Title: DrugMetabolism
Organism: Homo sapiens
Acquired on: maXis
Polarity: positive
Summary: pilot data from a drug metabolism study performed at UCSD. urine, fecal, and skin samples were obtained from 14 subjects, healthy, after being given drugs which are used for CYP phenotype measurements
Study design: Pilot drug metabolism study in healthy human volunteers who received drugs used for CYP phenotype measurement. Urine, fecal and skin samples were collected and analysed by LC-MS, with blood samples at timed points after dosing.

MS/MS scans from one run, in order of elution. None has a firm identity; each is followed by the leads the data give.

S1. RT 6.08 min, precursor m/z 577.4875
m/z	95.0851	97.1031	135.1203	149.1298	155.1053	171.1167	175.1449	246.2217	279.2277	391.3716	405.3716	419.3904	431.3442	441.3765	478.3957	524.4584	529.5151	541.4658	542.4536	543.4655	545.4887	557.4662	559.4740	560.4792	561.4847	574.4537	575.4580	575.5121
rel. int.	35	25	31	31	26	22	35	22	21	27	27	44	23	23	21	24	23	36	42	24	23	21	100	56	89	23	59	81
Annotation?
Precursor loses H2O to 559.4740, 2 H2O to 541.4658. By mass alone: 171.1167 C13H15+, 95.0851 C7H11+.

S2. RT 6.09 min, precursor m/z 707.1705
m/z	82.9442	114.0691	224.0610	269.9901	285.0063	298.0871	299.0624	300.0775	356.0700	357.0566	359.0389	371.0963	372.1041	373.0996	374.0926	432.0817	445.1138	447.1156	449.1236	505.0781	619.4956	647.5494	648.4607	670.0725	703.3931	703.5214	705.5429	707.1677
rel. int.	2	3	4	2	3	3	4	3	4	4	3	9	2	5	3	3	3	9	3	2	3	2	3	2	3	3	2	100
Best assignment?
Formula candidates: C22H35N4O22+ 0.09.

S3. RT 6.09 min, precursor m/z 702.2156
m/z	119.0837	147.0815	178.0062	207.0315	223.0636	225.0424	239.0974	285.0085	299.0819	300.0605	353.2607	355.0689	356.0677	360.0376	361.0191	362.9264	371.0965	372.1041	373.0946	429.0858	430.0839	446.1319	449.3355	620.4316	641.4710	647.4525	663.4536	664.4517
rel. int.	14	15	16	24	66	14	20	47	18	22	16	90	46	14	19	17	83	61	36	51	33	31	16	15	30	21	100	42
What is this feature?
Likely siloxane background ion. This scan alone may not settle the call.

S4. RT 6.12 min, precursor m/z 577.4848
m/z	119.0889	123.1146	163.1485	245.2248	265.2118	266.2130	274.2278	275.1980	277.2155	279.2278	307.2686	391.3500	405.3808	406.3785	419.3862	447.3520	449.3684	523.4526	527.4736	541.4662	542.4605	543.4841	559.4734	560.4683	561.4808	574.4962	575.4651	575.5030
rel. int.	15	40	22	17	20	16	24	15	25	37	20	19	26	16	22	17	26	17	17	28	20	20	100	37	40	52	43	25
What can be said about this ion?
Tentative composition C36H65O5+. This scan alone may not settle the call. Some main peaks are unassigned, so the spectrum may be mixed.

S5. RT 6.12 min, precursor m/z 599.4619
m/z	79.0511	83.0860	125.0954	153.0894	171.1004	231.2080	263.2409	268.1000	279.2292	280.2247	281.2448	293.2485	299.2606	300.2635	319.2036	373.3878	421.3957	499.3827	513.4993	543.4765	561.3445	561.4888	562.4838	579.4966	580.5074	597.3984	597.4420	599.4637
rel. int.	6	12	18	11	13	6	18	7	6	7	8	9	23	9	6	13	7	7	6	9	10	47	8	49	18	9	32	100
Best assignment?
Tentative composition C36H64NaO5+. This ion alone may not settle the call.

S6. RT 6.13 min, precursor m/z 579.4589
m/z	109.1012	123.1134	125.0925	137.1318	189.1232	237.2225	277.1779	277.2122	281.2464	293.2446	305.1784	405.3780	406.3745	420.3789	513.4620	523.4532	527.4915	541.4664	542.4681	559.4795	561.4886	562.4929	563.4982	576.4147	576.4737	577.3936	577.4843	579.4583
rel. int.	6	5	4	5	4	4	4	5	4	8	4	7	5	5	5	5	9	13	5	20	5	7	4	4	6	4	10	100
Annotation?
By mass alone: 137.1318 C10H17+, 109.1012 C8H13+.

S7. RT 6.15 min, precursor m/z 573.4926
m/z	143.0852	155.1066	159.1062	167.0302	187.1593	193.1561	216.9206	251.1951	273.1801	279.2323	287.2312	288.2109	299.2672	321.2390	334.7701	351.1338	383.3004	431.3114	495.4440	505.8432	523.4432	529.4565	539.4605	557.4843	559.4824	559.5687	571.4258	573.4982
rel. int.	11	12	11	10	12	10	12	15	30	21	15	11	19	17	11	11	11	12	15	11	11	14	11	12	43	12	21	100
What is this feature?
Precursor loses C6H6 to 495.4440. By mass alone: 155.1066 C9H15O2+, 143.0852 C11H11+.

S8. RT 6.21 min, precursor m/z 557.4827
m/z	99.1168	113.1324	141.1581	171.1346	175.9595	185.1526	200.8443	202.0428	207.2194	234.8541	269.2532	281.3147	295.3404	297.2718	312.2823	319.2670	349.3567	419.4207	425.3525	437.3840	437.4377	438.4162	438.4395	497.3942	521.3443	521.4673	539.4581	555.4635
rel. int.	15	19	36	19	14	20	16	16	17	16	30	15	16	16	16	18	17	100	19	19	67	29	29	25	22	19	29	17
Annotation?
By mass alone: 113.1324 C8H17+, 99.1168 C7H15+.

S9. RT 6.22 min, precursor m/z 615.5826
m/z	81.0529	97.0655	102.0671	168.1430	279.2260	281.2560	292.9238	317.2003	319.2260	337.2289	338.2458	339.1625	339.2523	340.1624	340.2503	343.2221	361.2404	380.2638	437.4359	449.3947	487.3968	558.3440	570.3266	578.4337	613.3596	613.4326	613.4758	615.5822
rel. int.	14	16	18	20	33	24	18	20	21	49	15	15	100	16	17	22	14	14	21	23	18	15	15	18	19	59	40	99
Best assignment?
Tentative composition C38H76N2NaO2+. This ion alone may not settle the call. Some main peaks are unassigned, so the spectrum may be mixed.

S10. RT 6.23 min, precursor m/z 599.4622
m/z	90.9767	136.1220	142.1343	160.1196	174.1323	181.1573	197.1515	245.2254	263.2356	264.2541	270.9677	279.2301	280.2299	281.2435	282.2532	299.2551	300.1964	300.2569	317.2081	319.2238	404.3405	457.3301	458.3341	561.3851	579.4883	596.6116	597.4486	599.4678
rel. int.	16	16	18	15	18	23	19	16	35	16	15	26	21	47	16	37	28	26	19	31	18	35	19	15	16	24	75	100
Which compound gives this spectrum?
Tentative composition C38H63O5+. This scan alone may not settle the call.

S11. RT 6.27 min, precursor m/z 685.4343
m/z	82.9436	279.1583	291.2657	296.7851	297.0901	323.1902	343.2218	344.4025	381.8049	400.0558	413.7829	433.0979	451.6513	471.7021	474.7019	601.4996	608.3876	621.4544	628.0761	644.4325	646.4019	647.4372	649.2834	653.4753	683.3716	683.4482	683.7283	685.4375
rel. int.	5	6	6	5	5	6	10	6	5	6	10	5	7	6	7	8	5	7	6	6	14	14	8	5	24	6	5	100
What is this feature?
Composition C42H63NaO4P+; not identified further. This ion alone may not settle the call.

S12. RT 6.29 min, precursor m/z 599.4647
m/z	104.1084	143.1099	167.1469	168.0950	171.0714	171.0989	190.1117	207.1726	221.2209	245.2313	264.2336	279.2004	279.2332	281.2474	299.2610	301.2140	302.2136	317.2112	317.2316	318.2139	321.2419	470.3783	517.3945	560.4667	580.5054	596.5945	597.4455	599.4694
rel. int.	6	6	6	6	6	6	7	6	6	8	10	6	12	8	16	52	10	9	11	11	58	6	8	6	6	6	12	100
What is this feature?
Tentative composition C38H63O5+.

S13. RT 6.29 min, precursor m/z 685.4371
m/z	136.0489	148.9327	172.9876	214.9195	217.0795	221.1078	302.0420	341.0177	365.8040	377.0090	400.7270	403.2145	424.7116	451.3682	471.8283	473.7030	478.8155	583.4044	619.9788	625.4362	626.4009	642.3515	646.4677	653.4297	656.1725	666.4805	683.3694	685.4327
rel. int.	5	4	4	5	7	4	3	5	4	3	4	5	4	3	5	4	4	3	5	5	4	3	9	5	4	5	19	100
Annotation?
Tentative composition C42H63NaO4P+. This ion alone may not settle the call.

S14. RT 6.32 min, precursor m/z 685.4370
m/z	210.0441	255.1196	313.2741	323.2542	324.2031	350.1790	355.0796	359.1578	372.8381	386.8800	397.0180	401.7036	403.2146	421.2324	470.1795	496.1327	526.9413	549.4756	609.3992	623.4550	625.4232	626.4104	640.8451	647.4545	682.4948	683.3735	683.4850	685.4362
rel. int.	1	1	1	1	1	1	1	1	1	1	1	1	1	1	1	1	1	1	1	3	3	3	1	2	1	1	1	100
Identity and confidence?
Tentative composition C42H63NaO4P+. This ion alone may not settle the call.

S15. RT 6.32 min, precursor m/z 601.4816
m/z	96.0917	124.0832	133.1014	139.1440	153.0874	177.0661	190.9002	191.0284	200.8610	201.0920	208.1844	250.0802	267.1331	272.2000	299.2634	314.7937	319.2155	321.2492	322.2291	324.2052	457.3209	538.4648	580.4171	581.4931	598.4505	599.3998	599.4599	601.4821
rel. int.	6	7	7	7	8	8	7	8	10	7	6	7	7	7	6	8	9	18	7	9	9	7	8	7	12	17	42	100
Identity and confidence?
Tentative composition C36H66NaO5+. This ion alone may not settle the call.

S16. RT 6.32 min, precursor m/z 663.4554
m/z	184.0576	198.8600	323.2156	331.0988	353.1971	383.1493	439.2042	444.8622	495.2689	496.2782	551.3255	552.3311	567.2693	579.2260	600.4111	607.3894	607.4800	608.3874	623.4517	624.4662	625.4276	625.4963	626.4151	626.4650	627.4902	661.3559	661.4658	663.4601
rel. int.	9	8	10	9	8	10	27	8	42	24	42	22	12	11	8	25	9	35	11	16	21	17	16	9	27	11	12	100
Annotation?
Precursor loses C4H8 to 607.3894.

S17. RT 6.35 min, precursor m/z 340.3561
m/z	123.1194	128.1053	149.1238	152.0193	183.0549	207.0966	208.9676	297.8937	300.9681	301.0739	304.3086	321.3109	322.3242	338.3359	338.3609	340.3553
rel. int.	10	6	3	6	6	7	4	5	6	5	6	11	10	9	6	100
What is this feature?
Tentative composition C22H46NO+. This scan alone may not settle the call.

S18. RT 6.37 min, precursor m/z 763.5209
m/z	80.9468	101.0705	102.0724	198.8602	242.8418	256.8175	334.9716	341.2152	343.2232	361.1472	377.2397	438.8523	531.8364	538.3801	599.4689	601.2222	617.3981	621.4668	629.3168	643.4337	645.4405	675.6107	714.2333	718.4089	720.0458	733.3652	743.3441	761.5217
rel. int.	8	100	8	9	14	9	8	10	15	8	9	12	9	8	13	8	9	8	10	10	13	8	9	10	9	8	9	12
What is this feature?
Tentative composition C42H77NaO8P+. This ion alone may not settle the call. Some main peaks are unassigned, so the spectrum may be mixed.

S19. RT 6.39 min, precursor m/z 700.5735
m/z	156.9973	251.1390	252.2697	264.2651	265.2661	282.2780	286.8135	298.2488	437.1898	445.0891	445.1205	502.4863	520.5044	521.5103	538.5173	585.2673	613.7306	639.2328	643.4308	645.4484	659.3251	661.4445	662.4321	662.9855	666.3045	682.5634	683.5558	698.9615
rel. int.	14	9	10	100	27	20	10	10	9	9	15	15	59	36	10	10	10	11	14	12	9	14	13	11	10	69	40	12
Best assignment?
Tentative composition C40H78NO8+.
